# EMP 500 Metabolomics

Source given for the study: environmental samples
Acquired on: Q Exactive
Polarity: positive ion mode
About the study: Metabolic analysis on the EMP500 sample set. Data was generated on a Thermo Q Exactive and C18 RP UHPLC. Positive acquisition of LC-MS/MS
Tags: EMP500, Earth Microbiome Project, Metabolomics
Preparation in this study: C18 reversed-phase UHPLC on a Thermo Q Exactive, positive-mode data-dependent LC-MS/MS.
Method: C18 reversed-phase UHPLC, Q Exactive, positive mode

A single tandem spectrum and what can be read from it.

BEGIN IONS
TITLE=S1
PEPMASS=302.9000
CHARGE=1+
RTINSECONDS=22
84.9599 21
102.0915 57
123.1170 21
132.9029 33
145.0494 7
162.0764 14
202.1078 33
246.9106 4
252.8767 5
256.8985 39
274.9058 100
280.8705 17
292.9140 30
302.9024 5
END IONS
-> Reads as inorganic or metal-containing ion. Estimated probability 0.65.
